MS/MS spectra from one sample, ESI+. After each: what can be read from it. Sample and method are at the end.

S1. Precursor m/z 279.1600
110.085 1%
110.862 2%
149.024 100% C8H5O3+
222.753 1%
251.773 2%
273.804 2%
279.158 4% precursor
ID: Ion C16H23O4+, likely [M+H]+ of C16H22O4; structure open. Class: Benzene and substituted derivatives. (p = 0.90). Elutes at 27.1 min.
Ranked candidates for C16H22O4 [M+H]+: Dibutyl phthalate, CCCCOC(=O)c1ccccc1C(=O)OCCCC, p=0.35; Diisobutyl phthalate, CC(C)COC(=O)c1ccccc1C(=O)OCC(C)C, p=0.07; Octyl hydrogen phthalate, CCCCCCCCOC(=O)c1ccccc1C(=O)O, p=0.06; something else, p=0.52

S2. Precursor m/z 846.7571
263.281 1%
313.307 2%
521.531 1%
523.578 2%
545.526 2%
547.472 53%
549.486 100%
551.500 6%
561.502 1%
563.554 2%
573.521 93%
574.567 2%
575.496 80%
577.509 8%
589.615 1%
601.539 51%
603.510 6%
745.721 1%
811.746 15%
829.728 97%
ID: Tentative composition C53H100NO6+. This scan alone may not settle the call. Elutes at 27.2 min.

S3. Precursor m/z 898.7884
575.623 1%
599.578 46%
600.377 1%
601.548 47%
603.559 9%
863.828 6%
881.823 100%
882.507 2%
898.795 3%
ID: The ion is C57H104NO6+. This scan alone may not settle the call. Much of the strong signal is not assigned to this ion. Elutes at 27.2 min.

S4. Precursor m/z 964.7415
91.054 1%
93.070 1%
95.086 1%
107.086 2%
109.101 2%
121.101 3%
123.117 1%
125.133 2%
131.086 3%
133.102 2%
135.117 10% C10H15+
149.133 3%
163.149 5% C12H19+
173.133 41% C13H17+
177.165 100% C13H21+
185.133 2%
189.165 46% C14H21+
203.181 1%
255.212 4% C19H27+
259.243 78% C19H31+
291.233 3%
357.245 3%
361.274 2%
643.475 46% C43H63O4+
647.506 11% C43H67O4+
964.755 2%
ID: Tentative composition C63H98NO6+. (p = 0.51). Elutes at 27.2 min.

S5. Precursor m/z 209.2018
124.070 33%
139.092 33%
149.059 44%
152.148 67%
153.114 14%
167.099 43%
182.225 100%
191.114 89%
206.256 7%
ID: Tentative composition C13H25N2+. This scan alone may not settle the call. Elutes at 27.3 min.

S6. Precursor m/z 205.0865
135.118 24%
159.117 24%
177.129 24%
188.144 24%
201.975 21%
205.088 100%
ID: Tentative composition C12H13O3+. This scan alone may not settle the call. Elutes at 27.3 min.

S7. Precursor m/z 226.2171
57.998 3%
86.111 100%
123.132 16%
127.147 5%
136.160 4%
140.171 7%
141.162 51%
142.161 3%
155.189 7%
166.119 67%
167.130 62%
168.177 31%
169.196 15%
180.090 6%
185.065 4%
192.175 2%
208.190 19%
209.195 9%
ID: Tentative composition C14H28NO+. This scan alone may not settle the call. Elutes at 27.4 min.

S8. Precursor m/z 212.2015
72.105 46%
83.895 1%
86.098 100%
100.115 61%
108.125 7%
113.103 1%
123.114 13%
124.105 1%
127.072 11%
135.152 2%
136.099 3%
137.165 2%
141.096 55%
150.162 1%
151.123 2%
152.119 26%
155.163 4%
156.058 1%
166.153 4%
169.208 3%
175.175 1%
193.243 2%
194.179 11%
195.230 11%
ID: Tentative composition C13H26NO+. Elutes at 27.4 min.

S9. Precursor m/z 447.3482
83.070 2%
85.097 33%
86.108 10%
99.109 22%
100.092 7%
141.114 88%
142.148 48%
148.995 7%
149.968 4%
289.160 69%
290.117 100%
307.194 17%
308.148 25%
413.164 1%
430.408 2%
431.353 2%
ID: Tentative composition C28H47O4+. This scan alone may not settle the call. Much of the strong signal is not assigned to this ion. Elutes at 27.4 min.

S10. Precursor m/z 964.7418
92.998 3%
95.086 4%
109.101 5% C8H13+
135.118 13% C10H15+
163.149 11% C12H19+
173.133 40% C13H17+
177.165 73% C13H21+
189.165 31% C14H21+
209.203 4%
221.203 5%
255.215 6%
259.243 100% C19H31+
274.187 4%
291.233 41% C19H31O2+
292.238 9%
295.205 4%
311.296 8% C20H39O2+
345.078 4% C21H13O5+
360.844 4%
441.231 4%
459.828 4%
514.288 4%
524.120 4%
539.850 3%
643.475 55% C43H63O4+
647.508 10%
676.516 4%
709.707 4%
733.591 4%
879.759 5%
886.142 3%
886.380 5%
889.293 4%
935.482 3%
ID: Tentative composition C63H98NO6+. (p = 0.51). Elutes at 27.4 min.

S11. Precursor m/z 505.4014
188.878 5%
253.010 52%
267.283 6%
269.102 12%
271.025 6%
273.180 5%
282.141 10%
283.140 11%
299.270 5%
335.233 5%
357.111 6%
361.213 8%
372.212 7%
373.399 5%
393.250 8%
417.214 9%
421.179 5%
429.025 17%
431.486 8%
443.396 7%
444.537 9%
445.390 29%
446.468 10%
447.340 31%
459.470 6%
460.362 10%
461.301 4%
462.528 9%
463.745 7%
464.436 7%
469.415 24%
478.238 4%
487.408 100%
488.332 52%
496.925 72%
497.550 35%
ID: Tentative composition C30H53N2O4+. This scan alone may not settle the call. Elutes at 27.5 min.

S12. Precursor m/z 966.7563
259.250 9%
357.297 1%
643.576 26%
644.691 3%
645.537 100% C40H71NO5+•
646.195 2%
647.565 3%
649.562 13% C47H71N+•
ID: Tentative composition C63H100NO6+. This scan alone may not settle the call. (p = 0.76). Elutes at 27.5 min.

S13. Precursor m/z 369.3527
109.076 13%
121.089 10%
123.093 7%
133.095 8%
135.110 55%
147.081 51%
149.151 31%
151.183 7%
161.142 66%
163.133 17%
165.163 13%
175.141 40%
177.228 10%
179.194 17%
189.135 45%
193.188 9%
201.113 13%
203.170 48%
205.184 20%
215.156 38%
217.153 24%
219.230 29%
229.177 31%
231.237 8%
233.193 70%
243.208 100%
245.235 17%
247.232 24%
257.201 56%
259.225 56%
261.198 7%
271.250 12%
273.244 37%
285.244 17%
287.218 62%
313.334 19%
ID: Fragments with one fitting formula: 163.133 C8H19O3+, 123.093 C7H11N2+, 109.076 C6H9N2+. Formula: undetermined. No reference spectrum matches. Elutes at 27.6 min.

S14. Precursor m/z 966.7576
91.054 2%
95.086 10% C7H11+
97.102 2%
107.086 2%
109.102 12% C8H13+
111.117 3%
121.101 4% C9H13+
123.117 9% C9H15+
125.133 6% C9H17+
131.086 5% C10H11+
133.102 4%
135.118 17% C10H15+
137.133 6% C10H17+
147.117 2%
149.133 9% C11H17+
151.149 8% C11H19+
163.149 8% C12H19+
165.164 9% C12H21+
173.133 62% C13H17+
177.165 90% C13H21+
179.180 7% C13H23+
185.133 5% C14H17+
189.165 44% C14H21+
191.180 4% C14H23+
203.181 1%
205.196 10% C15H25+
255.212 11% C19H27+
259.243 100% C19H31+
261.259 26% C19H33+
357.244 14% C23H33O3+
361.275 4% C23H37O3+
363.291 3%
643.475 29% C43H63O4+
645.491 49% C43H65O4+
649.522 18% C43H69O4+
881.760 3%
ID: Ion C63H100NO6+, likely [M+NH4]+ of C63H96O6; structure open. (p = 0.77). Elutes at 27.6 min.

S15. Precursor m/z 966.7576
259.239 10%
357.297 2%
643.608 27% C46H77N+•
645.553 100% C44H71NO2+•
646.155 3%
649.603 12%
ID: Tentative composition C63H100NO6+. (p = 0.74). Elutes at 27.7 min.

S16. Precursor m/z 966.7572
93.070 3%
95.086 10% C7H11+
107.086 3%
109.102 11% C8H13+
111.117 2%
121.102 4% C9H13+
123.117 10% C9H15+
125.133 4% C9H17+
131.086 4%
135.117 19% C10H15+
137.133 6% C10H17+
149.133 10% C11H17+
151.149 7% C11H19+
163.149 11% C12H19+
165.164 7% C12H21+
173.133 57% C13H17+
177.165 66% C13H21+
179.181 5% C13H23+
185.133 3%
189.165 30% C14H21+
191.181 4%
193.998 2%
203.182 4%
205.196 11% C15H25+
255.212 11% C19H27+
259.243 100% C19H31+
261.259 23% C19H33+
357.244 13% C23H33O3+
361.279 2%
363.290 3%
643.475 26% C43H63O4+
645.492 38% C43H65O4+
649.522 18% C43H69O4+
668.610 2%
686.531 2%
882.684 2%
ID: Ion C63H100NO6+, likely [M+NH4]+ of C63H96O6; structure open. (p = 0.77). Elutes at 27.8 min.

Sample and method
Instrument: LTQ Velos ETD
Method: LC-MS/MS lipidomics, positive mode
Run type: pooled QC
Project: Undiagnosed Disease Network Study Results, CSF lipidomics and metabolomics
